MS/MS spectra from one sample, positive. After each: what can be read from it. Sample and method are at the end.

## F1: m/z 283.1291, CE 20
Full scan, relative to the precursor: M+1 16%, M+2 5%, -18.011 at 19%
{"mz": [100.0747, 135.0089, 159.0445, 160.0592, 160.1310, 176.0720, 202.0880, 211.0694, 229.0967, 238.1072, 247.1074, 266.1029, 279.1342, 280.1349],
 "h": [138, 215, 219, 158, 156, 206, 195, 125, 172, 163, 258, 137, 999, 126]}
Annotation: Ion formula probably C10H23N2O5S+. This scan alone may not settle the call. Retention 9.4 min.

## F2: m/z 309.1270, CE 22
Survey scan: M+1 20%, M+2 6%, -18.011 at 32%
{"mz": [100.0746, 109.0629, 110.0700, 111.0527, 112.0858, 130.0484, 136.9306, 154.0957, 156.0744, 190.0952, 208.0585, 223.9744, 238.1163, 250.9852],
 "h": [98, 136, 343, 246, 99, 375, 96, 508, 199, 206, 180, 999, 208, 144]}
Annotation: Ion formula probably C11H21N2O8+. This spectrum alone may not be enough to confirm it. Retention 9.5 min.

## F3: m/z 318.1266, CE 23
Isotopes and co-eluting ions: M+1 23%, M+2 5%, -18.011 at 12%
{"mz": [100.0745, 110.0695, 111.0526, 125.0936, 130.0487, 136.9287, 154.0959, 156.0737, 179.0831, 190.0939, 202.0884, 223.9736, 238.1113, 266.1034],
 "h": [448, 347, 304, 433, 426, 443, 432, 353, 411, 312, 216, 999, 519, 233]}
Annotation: Ion formula probably C12H20N3O7+. This spectrum alone may not be enough to confirm it. Retention 10.1 min.

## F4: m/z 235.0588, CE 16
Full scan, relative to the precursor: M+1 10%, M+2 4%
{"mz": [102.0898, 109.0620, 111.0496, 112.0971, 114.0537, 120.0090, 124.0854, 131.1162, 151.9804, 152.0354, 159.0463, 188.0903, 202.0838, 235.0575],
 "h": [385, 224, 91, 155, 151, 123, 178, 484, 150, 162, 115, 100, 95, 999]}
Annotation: Low-mass fragments fit 124.0854 C6H10N3+, 114.0537 C5H8NO2+. No confident formula. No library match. Retention 9.0 min.

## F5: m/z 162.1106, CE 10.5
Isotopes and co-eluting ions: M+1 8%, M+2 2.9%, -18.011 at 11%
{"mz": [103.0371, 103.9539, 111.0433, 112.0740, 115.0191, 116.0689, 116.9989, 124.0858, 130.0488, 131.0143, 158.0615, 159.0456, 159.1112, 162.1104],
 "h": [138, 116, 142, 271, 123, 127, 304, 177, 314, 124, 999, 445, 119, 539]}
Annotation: Mass differences fit C2H6O to 116.0689, C3H9N to 103.0371. Low-mass fragments fit 116.0689 C5H10NO2+. No confident formula. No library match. Retention 9.4 min.

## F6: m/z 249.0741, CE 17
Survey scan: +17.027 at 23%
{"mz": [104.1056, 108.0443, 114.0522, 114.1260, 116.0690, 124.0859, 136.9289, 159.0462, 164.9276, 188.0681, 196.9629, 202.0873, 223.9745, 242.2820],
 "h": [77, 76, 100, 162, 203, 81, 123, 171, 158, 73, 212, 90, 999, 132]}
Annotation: Low-mass fragments fit 116.0690 C5H10NO2+, 108.0443 C6H6NO+, 104.1056 C5H14NO+. No confident formula. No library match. Retention 10.0 min.

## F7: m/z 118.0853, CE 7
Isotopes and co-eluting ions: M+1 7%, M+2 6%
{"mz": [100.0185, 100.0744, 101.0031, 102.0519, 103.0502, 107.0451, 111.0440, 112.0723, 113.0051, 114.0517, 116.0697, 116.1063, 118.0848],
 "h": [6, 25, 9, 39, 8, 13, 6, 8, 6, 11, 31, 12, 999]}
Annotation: The ion is C5H12NO2+. Retention 9.2 min.

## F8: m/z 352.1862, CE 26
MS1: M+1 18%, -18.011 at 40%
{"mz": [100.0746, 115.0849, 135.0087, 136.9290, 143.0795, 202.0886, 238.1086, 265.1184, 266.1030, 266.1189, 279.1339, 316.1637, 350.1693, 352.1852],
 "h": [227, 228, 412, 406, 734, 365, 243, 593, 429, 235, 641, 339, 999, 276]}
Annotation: Mass differences fit 2 H2O to 316.1637. Low-mass fragments fit 143.0795 C6H11N2O2+, 115.0849 C5H11N2O+. No confident formula. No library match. Retention 9.7 min.

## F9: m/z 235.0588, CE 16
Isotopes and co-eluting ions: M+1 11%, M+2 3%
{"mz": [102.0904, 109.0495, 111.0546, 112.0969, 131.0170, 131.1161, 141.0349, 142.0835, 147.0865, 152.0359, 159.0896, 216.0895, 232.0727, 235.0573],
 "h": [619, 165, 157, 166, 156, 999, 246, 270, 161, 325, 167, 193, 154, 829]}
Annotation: Low-mass fragments fit 111.0546 C5H7N2O+. No confident formula. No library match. Retention 9.8 min.

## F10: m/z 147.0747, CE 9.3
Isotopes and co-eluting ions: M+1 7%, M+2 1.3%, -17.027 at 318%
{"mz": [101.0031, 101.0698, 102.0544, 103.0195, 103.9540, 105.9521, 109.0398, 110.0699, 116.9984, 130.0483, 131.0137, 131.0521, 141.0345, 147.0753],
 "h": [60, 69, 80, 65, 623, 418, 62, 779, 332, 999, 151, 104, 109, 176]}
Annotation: Ion formula probably C5H11N2O3+. Another ion of the same compound would help confirm this. Retention 10.0 min.

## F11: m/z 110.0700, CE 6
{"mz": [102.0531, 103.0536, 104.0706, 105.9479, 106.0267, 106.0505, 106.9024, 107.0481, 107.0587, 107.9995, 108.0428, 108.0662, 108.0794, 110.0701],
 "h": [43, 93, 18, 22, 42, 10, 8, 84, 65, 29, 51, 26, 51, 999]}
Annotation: The ion is C5H8N3+. Possibly formed in the source. Retention 9.9 min.

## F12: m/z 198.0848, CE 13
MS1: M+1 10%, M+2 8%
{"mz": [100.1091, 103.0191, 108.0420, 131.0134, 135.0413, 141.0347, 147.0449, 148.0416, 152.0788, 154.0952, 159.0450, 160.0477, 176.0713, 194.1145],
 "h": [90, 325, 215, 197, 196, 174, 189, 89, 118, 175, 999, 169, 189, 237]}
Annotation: Mass differences fit CO2 to 154.0952, CH2O2 to 152.0788. No confident formula. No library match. Retention 9.2 min.

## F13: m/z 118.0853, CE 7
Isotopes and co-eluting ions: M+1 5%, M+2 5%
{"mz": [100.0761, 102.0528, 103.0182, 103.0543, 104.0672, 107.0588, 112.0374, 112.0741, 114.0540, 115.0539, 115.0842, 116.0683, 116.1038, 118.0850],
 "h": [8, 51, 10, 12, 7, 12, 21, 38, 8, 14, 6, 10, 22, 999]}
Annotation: The ion is C5H12NO2+. This scan alone may not settle the call. Retention 9.6 min.

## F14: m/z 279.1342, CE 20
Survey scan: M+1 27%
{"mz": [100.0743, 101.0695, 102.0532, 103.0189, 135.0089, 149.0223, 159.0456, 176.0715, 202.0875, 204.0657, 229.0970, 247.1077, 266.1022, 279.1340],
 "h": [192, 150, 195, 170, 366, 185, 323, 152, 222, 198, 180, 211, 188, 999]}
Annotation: Mass differences fit CH4O to 247.1077. Low-mass fragments fit 102.0532 C4H8NO2+, 101.0695 C4H9N2O+. No confident formula. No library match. Retention 10.0 min.

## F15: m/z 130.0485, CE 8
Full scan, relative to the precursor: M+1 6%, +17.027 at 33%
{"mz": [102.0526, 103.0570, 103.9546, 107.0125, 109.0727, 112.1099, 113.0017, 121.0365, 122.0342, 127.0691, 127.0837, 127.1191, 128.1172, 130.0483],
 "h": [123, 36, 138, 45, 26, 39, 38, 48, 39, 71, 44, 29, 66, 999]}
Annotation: Ion formula probably C5H8NO3+. This scan alone may not settle the call. Retention 9.1 min.

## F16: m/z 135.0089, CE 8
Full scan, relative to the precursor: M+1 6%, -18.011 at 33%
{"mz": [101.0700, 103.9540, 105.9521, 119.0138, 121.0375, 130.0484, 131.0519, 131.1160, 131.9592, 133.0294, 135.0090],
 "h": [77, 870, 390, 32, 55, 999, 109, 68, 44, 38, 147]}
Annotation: No confident formula. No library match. Retention 9.7 min.

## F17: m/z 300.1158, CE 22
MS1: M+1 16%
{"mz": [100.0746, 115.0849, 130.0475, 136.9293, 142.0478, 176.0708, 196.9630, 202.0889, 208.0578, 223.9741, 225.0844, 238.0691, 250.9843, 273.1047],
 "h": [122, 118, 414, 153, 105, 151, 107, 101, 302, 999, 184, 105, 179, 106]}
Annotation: Mass differences fit HCN to 273.1047, C2H5NO2 to 225.0844. Low-mass fragments fit 142.0478 C6H8NO3+, 115.0849 C5H11N2O+. No confident formula. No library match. Retention 9.2 min.

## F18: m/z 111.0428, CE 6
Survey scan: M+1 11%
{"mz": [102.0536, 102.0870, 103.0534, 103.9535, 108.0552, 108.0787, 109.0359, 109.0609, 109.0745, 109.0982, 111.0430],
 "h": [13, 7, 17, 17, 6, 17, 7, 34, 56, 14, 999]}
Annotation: No confident formula. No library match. Retention 9.3 min.

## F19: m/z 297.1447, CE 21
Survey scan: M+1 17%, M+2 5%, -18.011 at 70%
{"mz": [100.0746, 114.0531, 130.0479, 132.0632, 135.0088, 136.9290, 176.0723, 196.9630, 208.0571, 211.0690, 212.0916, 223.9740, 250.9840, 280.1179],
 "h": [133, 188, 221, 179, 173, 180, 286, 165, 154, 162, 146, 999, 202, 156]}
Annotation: Mass differences fit NH3 to 280.1179. No confident formula. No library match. Retention 10.0 min.

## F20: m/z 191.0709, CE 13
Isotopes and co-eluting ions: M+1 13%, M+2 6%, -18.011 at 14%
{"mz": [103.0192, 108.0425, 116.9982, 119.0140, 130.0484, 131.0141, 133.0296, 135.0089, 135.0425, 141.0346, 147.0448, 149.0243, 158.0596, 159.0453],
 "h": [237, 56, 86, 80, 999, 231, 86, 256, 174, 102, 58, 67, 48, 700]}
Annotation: Likely iron adduct ion: FeC7H19O2+. Retention 9.9 min.

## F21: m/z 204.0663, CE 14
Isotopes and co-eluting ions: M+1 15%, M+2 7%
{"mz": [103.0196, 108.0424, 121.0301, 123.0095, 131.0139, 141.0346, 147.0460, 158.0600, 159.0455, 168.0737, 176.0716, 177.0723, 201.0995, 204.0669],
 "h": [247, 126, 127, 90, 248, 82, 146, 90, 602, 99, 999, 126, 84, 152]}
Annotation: Mass differences fit CO to 176.0716, CH3NO to 159.0455. Tentative formulas, best first: C8H14NO3S+ (47% of fragment height). If C8H14NO3S+: main product ions: 176.0716 C7H14NO2S+, 159.0455 C7H11O2S+, 147.0460 C6H11O2S+, 123.0095 C3H7O3S+, 121.0301 C4H9O2S+, 103.0196 C4H7OS+. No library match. Retention 9.1 min.

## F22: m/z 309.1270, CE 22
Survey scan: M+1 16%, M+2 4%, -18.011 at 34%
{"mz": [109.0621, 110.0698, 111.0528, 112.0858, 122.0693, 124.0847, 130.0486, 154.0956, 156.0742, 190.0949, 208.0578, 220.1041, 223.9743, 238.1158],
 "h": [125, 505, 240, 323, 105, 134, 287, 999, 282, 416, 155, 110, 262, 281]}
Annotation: Ion formula probably C11H21N2O8+. This spectrum alone may not be enough to confirm it. Retention 9.0 min.

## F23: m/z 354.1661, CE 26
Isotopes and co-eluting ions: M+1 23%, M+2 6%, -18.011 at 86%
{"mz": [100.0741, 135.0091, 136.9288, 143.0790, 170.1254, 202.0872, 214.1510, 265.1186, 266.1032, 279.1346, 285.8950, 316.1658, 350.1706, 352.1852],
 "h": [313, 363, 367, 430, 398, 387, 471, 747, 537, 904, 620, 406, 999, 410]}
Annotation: Mass differences fit C2H5NO2 to 279.1346. No confident formula. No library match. Retention 9.6 min.

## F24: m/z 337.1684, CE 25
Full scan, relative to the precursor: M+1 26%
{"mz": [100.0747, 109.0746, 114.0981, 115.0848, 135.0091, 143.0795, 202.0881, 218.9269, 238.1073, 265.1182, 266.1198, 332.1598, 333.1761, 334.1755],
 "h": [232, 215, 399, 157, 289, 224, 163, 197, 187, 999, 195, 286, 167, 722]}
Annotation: Low-mass fragments fit 143.0795 C6H11N2O2+, 115.0848 C5H11N2O+, 109.0746 C6H9N2+. No confident formula. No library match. Retention 9.2 min.

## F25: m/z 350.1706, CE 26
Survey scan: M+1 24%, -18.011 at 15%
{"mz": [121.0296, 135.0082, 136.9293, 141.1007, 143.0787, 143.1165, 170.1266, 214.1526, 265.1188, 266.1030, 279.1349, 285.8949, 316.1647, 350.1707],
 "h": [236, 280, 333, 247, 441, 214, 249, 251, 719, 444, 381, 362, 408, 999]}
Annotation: Low-mass fragments fit 170.1266 C8H16N3O+. No confident formula. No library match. Retention 9.8 min.

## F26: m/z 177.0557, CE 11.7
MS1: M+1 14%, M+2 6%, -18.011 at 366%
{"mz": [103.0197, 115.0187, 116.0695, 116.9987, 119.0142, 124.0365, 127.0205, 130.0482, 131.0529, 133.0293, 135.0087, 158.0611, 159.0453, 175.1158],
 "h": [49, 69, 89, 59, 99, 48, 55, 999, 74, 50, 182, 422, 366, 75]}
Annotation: Likely iron adduct ion: FeC6H17O2+. Retention 9.9 min.

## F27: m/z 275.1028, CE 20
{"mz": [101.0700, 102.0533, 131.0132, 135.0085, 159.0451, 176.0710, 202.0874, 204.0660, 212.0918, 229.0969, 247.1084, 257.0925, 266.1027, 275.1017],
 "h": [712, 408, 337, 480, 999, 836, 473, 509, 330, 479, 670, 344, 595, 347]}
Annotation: Mass differences fit H2O to 257.0925, CO to 247.1084, CH2O2 to 229.0969. Low-mass fragments fit 102.0533 C4H8NO2+, 101.0700 C4H9N2O+. No confident formula. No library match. Retention 9.2 min.

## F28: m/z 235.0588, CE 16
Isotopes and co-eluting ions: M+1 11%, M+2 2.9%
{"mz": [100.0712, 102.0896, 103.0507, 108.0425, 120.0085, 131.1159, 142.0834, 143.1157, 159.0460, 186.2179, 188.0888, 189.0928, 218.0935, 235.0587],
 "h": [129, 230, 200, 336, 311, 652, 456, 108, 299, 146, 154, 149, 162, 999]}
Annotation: No confident formula. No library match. Retention 9.4 min.

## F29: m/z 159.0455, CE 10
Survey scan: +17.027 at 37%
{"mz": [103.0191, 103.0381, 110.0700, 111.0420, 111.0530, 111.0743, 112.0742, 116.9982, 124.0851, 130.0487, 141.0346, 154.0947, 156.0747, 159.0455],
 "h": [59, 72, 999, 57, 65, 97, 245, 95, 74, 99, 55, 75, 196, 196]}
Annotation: Low-mass fragments fit 110.0700 C5H8N3+. No confident formula. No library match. Retention 9.1 min.

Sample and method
Organism: Homo sapiens
Instrument: Agilent 6550 QTOF
Method: HILIC positive mode
Material: follicular fluid
Run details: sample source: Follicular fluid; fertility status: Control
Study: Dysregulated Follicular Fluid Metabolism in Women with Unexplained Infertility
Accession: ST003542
